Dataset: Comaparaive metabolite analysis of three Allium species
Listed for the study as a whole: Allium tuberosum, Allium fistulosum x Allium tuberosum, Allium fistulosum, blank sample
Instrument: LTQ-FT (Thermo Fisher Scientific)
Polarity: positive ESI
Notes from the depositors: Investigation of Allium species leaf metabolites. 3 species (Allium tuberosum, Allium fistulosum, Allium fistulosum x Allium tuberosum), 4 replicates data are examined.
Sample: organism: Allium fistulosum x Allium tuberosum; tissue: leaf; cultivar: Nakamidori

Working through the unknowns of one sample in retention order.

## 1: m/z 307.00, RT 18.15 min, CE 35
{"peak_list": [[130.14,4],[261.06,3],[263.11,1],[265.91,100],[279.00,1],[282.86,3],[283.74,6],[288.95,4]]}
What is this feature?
Reads as inorganic or metal-containing ion. (p = 0.65)

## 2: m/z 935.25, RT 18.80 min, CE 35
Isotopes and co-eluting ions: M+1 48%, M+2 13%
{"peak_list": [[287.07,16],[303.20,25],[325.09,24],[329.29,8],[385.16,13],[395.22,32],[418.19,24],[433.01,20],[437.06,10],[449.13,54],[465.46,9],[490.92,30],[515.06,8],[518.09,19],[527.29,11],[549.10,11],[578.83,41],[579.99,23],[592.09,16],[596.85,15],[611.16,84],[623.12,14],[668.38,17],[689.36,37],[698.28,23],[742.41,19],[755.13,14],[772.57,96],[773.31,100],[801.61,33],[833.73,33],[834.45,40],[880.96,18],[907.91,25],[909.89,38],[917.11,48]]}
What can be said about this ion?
Tentative composition C42H47O24+.

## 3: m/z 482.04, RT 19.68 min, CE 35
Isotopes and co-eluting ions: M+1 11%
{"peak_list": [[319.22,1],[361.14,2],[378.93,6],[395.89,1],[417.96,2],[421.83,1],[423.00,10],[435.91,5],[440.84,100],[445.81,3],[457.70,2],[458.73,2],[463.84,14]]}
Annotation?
Reads as inorganic or metal-containing ion. (p = 0.65)

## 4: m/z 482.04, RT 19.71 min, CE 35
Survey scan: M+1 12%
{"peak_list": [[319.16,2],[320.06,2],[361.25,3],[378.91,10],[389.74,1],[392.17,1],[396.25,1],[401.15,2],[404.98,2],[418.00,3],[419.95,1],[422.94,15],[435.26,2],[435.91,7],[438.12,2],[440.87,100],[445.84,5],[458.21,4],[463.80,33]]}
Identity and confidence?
Reads as inorganic or metal-containing ion. (p = 0.65)

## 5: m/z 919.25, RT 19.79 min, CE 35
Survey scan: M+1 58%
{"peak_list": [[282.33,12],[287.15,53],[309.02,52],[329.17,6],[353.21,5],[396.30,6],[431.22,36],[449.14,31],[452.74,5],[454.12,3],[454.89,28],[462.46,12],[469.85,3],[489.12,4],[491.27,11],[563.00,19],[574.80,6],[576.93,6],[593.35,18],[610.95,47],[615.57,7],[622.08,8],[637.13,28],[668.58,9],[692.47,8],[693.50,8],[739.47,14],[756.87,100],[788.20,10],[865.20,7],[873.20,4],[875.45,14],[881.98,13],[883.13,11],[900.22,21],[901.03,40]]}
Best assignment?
Tentative composition C42H47O23+. A better scan would help confirm this.

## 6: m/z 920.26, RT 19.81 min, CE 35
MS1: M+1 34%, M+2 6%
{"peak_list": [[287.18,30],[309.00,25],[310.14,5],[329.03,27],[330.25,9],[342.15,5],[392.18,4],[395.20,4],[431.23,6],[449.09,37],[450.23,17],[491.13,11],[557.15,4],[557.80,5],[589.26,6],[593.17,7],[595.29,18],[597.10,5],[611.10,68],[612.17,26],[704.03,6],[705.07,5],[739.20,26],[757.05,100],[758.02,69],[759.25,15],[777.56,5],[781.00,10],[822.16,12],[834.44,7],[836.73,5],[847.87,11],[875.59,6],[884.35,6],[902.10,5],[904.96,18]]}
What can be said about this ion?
Tentative composition C42H47O23+. What was isolated is the M+1 isotope of that ion. (p = 0.72)

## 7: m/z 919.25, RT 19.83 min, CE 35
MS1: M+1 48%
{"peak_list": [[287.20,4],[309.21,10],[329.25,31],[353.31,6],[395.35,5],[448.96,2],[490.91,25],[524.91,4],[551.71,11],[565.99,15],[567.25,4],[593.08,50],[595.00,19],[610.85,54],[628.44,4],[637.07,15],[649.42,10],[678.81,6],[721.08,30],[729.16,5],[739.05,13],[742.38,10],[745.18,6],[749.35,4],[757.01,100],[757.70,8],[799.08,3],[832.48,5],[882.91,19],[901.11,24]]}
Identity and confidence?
Tentative composition C42H47O23+. A better scan would help confirm this.

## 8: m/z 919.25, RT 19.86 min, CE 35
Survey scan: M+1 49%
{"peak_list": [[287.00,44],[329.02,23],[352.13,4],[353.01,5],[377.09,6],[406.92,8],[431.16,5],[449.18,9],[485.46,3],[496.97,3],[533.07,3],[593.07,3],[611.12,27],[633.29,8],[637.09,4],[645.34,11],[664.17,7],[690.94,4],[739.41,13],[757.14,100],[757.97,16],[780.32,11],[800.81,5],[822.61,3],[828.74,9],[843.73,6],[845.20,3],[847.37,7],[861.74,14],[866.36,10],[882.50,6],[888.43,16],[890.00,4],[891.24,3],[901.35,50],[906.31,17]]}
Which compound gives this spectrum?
[M]+ of C42H47O23; a weak lead is Cyanidin 3-xylosyl(feruloylglucosyl)galactoside, COc1cc(C=CC(=O)OCC2OC(OCC3OC(Oc4cc5c(O)cc(O)cc5[o+]c4-c4ccc(O)c(O)c4)C(OC4OCC(O)C(O)C4O)C(O)C3O)C(O)C(O)C2O)ccc1O or something close to it. A better scan would help confirm this. (p = 0.69).
Structure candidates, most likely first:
  Cyanidin 3-xylosyl(feruloylglucosyl)galactoside, COc1cc(C=CC(=O)OCC2OC(OCC3OC(Oc4cc5c(O)cc(O)cc5[o+]c4-c4ccc(O)c(O)c4)C(OC4OCC(O)C(O)C4O)C(O)C3O)C(O)C(O)C2O)ccc1O as [M]+ 0.08
  COc1cc(C=CC(=O)OCC2OC(OCC3OC(Oc4cc5c(O)cc(=O)cc-5oc4-c4ccc(O)c(O)c4)C(OC4OCC(O)C(O)C4O)C(O)C3O)C(O)C(O)C2O)ccc1O as [M+H]+ 0.04
  COc1cc(C=CC(=O)OCC2OC(OCC3OC(Oc4cc5c(O)cc(O)cc5[o+]c4-c4ccc(O)c(O)c4)C(OCC4OC(O)C(O)C4O)C(O)C3O)C(O)C(O)C2O)ccc1O as [M]+ 0.03
  other 0.85

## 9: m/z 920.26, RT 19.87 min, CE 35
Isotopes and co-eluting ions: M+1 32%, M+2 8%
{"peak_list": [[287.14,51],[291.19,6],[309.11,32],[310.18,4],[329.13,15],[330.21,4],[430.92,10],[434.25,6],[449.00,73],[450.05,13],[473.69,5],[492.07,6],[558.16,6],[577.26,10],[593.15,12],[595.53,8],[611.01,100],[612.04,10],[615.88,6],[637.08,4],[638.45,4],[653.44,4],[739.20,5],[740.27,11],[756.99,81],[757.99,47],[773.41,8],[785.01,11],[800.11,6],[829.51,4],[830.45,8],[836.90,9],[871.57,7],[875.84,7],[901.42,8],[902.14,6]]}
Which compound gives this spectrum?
[M]+ of C42H47O23; a weak lead is Cyanidin 3-xylosyl(feruloylglucosyl)galactoside, COc1cc(C=CC(=O)OCC2OC(OCC3OC(Oc4cc5c(O)cc(O)cc5[o+]c4-c4ccc(O)c(O)c4)C(OC4OCC(O)C(O)C4O)C(O)C3O)C(O)C(O)C2O)ccc1O or something close to it. What was isolated is the M+1 isotope of that ion. (p = 0.69)

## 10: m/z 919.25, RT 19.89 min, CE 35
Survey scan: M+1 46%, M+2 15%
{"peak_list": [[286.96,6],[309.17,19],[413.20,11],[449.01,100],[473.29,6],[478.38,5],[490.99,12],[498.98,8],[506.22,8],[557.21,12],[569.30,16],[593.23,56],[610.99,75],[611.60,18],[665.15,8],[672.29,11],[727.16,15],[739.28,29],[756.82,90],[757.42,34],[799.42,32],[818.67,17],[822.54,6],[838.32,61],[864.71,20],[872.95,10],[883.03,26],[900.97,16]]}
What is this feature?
Tentative composition C42H47O23+. A better scan would help confirm this.

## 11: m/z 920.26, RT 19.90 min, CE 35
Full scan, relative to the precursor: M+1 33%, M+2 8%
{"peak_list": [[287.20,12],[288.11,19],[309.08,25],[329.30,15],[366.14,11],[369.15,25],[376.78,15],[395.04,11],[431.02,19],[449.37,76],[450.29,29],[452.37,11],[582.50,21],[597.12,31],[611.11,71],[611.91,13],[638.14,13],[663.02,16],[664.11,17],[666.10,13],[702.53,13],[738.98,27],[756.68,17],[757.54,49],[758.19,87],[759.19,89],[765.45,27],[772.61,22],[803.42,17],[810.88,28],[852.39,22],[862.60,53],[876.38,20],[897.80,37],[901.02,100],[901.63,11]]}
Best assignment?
Tentative composition C42H47O23+. What was isolated is the M+1 isotope of that ion.

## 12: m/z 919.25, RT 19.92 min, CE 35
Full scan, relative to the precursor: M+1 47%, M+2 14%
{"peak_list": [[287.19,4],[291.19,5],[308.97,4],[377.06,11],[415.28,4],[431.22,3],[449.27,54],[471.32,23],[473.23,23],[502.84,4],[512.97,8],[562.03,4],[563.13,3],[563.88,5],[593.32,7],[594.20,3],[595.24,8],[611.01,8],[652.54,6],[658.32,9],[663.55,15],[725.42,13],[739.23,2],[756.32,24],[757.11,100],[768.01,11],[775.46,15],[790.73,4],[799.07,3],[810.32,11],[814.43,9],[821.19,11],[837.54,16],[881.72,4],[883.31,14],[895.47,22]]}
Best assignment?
Tentative composition C42H47O23+. A better scan would help confirm this. (p = 0.72).
Structure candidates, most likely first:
  Cyanidin 3-(6''-p-coumarylsophoroside)-5-glucoside, O=C(C=Cc1ccc(O)cc1)OCC1OC(Oc2cc3c(OC4OC(CO)C(O)C(O)C4O)cc(O)cc3[o+]c2-c2ccc(O)c(O)c2)C(OC2OC(CO)C(O)C(O)C2O)C(O)C1O as [M]+ 0.05
  COc1cc(C=CC(=O)OCC2OC(OC3C(Oc4c(-c5ccc(O)c(O)c5)oc5cc(OC6OC(C)C(O)C(O)C6O)cc(O)c5c4=O)OCC(O)C3O)C(O)C(O)C2O)ccc1O as [M+H]+ 0.05
  O=C(C=Cc1ccc(O)cc1)OCC1OC(OC2C(Oc3cc4c(OC5OC(CO)C(O)C(O)C5O)cc(O)cc4[o+]c3-c3ccc(O)c(O)c3)OC(CO)C(O)C2O)C(O)C(O)C1O as [M]+ 0.04
  COc1cc(C=CC(=O)OCC2OC(Oc3cc4c(OC5OC(CO)C(O)C(O)C5O)cc(O)cc4[o+]c3-c3ccc(O)c(O)c3)C(OC3OCC(O)C(O)C3O)C(O)C2O)ccc1O as [M]+ 0.04
  other 0.82

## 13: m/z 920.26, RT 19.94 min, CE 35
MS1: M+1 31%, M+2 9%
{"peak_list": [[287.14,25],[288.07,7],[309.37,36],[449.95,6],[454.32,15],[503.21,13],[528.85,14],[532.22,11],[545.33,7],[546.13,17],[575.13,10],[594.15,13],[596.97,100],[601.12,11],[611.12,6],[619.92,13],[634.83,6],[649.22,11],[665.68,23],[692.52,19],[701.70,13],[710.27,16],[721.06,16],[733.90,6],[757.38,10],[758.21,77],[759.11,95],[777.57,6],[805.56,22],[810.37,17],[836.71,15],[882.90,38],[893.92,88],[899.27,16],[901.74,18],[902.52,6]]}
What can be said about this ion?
Tentative composition C42H47O23+. What was isolated is the M+1 isotope of that ion.

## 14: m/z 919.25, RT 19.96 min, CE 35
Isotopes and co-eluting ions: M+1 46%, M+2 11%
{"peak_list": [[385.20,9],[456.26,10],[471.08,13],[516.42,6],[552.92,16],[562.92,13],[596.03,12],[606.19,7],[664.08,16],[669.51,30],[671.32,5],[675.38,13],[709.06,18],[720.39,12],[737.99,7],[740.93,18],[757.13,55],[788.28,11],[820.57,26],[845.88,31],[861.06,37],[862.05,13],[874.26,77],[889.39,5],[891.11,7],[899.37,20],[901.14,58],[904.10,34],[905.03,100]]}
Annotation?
Tentative composition C42H47O23+. A better scan would help confirm this.

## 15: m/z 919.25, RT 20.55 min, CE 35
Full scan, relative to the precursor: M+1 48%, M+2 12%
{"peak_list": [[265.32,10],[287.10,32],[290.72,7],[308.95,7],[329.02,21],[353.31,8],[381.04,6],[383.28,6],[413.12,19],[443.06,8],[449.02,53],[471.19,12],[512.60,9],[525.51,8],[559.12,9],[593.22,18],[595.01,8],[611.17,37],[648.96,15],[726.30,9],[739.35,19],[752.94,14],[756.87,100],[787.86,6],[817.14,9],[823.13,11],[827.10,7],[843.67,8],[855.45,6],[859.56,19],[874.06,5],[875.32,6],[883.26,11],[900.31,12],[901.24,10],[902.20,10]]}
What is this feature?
Tentative composition C42H47O23+. A better scan would help confirm this.

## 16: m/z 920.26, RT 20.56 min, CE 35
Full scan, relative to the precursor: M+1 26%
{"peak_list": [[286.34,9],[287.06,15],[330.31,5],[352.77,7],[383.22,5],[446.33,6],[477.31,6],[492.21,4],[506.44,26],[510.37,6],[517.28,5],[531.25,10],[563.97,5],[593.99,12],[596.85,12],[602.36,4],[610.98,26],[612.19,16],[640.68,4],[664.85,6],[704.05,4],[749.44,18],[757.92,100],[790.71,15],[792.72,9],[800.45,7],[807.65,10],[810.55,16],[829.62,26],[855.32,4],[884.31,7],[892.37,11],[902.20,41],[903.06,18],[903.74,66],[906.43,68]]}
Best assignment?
Tentative composition C42H47O23+. What was isolated is the M+1 isotope of that ion.
